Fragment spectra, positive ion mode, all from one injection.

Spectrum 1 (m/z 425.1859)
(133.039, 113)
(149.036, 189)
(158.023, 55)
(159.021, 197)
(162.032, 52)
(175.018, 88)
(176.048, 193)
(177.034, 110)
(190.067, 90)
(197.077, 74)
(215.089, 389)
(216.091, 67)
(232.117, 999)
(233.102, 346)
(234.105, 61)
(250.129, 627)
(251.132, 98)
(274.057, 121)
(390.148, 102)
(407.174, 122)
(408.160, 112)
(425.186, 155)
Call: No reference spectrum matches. No formula scored well. Neutral losses: H2O to 407.174, H2O + NH3 to 390.148. tR 197 s.

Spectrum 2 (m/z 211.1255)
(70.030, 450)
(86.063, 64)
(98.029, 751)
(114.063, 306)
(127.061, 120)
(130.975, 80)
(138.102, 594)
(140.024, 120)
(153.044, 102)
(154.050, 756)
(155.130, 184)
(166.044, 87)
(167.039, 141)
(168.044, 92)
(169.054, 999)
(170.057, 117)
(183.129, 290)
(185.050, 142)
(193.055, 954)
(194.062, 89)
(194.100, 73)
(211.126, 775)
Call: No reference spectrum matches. No formula scored well. tR 240 s.

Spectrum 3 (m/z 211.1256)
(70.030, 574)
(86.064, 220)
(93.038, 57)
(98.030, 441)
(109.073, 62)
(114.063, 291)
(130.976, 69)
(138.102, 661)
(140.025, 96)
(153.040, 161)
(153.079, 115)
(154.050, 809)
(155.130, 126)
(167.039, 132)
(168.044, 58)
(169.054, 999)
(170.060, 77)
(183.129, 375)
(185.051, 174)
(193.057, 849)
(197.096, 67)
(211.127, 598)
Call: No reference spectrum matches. No formula scored well. Neutral losses: CO to 183.129. tR 241 s.

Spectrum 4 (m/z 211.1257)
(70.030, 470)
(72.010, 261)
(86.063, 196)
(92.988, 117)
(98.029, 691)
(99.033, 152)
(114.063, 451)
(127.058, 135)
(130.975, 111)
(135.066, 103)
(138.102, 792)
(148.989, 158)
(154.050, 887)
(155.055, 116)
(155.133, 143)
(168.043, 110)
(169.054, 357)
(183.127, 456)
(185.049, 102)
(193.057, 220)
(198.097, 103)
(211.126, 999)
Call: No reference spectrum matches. No formula scored well. tR 243 s.

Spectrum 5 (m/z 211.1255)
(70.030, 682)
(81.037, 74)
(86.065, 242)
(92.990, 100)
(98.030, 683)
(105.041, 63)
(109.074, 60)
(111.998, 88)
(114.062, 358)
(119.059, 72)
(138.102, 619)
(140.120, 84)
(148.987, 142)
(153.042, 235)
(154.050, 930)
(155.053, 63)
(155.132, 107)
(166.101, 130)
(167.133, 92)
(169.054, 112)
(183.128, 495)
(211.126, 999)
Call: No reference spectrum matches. No formula scored well. tR 244 s.

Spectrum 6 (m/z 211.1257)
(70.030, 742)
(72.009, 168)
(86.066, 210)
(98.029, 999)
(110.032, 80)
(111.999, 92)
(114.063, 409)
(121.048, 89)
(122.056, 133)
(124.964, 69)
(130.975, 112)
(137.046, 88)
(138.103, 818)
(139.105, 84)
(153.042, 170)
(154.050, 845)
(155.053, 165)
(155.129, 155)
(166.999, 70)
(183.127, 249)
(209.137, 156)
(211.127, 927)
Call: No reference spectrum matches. No formula scored well. tR 255 s.

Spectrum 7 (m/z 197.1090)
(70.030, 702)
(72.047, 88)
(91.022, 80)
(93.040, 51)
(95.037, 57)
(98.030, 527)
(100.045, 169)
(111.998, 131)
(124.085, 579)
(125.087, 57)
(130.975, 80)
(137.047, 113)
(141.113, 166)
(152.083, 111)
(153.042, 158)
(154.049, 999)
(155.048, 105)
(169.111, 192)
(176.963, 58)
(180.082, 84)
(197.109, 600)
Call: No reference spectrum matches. No formula scored well. tR 257 s.

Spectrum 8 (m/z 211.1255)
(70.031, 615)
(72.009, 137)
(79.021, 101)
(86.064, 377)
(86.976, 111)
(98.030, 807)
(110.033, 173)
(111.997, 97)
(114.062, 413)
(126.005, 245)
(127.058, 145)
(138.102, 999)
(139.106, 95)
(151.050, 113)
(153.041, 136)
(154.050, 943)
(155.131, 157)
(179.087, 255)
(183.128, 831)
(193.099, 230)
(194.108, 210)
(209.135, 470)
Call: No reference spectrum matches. No formula scored well. tR 258 s.

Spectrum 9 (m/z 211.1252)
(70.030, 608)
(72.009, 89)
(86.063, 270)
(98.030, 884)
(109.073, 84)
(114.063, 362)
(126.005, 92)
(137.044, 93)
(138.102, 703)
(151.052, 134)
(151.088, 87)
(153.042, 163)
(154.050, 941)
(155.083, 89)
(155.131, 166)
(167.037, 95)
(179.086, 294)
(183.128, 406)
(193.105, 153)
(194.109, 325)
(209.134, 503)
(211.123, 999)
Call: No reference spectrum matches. No formula scored well. tR 259 s.

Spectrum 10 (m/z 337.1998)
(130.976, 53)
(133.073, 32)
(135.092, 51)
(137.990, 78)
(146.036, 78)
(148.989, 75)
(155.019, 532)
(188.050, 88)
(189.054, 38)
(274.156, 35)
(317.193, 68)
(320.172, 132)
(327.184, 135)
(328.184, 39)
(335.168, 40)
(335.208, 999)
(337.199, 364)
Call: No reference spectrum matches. No formula scored well. Neutral losses: NH3 to 320.172. Low-mass fragments fit 135.092 C8H11N2+. tR 261 s.

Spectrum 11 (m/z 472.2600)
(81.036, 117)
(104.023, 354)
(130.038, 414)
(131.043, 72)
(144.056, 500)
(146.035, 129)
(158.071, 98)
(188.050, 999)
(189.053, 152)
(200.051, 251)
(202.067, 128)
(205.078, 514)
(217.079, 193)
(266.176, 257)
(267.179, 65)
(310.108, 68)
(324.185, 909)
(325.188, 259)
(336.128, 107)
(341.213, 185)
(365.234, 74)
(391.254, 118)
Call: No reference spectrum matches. No formula scored well. Low-mass fragments fit 158.071 C9H8N3+. tR 262 s.

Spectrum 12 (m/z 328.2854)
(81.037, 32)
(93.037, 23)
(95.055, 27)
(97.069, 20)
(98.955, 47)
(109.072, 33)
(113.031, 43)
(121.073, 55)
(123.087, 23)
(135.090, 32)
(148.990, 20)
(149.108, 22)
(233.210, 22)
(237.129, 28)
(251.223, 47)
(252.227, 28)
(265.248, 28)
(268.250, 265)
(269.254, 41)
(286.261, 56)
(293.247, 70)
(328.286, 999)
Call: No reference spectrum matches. No formula scored well. Neutral losses: H2O + NH3 to 293.247. tR 263 s.

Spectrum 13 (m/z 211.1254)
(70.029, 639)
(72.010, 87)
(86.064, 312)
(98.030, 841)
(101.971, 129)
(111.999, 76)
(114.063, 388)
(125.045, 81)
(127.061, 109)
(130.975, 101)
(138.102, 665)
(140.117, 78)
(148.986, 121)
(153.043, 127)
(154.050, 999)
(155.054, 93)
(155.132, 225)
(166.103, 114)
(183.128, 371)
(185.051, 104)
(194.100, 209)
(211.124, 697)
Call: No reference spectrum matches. No formula scored well. Neutral losses: NH3 to 194.100, CH3NO to 166.103. tR 265 s.

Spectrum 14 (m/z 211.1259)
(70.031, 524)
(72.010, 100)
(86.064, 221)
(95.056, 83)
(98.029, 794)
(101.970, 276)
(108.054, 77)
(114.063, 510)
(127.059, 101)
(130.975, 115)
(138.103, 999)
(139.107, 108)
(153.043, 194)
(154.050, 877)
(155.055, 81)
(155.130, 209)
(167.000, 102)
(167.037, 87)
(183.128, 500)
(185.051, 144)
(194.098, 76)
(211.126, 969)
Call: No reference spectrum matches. No formula scored well. tR 266 s.

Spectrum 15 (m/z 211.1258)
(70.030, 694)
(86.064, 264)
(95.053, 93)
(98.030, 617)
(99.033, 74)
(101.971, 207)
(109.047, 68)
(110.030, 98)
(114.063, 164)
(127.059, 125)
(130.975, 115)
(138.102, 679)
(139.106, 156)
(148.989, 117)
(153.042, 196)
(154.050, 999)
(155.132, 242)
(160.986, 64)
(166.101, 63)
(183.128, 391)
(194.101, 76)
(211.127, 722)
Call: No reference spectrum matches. No formula scored well. tR 268 s.

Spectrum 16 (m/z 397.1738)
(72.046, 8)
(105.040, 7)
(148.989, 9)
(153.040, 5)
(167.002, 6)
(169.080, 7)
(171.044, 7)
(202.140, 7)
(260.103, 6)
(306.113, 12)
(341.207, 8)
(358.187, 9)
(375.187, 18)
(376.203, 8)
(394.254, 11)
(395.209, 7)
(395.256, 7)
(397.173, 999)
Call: Ion formula probably C20H26N2NaO5+. This scan alone may not settle the call. tR 276 s.

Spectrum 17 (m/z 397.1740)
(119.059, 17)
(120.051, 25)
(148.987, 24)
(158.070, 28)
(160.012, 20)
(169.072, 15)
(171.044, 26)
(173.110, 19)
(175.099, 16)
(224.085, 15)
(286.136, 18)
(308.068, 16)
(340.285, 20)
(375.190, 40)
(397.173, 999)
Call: Ion formula probably C20H26N2NaO5+. This scan alone may not settle the call. tR 279 s.

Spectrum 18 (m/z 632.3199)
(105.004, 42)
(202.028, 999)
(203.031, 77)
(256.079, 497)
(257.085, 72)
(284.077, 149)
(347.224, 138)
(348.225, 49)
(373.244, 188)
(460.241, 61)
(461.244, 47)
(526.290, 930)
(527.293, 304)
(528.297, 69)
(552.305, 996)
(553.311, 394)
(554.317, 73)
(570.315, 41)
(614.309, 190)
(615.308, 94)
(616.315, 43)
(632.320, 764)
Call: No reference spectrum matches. No formula scored well. Neutral losses: H2O to 614.309. tR 279 s.

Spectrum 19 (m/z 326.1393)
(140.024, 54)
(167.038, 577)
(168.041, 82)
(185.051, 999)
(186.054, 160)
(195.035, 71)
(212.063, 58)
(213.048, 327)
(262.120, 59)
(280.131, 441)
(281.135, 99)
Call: Ion formula probably C19H20NO4+. Much of the strong signal is not assigned to this ion. tR 279 s.

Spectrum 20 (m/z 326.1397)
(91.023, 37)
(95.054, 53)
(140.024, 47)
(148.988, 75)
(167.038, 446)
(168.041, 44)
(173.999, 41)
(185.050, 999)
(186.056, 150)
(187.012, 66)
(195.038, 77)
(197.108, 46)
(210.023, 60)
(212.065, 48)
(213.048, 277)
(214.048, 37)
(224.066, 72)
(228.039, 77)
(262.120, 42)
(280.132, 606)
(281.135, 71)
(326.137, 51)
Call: Likely formula C19H19NO4 ([M+H]+, ion C19H20NO4+). Much of the strong signal is not assigned to this ion. tR 281 s.

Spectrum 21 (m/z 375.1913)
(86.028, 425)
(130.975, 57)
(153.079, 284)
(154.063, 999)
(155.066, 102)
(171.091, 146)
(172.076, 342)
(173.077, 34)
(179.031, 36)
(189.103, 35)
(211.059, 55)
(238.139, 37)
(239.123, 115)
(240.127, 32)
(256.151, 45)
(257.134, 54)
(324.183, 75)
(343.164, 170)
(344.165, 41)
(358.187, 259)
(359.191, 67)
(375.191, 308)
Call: Ion formula probably C20H27N2O5+. This ion alone may not settle the call. (p = 0.52). tR 281 s.

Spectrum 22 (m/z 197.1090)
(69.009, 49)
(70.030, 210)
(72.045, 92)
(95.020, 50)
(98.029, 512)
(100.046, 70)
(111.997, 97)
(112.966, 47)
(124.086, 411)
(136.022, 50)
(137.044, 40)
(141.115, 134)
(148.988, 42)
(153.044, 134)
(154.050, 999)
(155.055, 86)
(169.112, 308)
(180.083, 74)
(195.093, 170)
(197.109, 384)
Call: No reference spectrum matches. No formula scored well. tR 281 s.

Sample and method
Organism listed for the study: Skin microbe isolates
Mass spectrometer: impact HD
Sample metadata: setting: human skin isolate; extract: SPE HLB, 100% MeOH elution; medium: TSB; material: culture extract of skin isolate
Data set: Human Skin Microbiome Isolates
Accession: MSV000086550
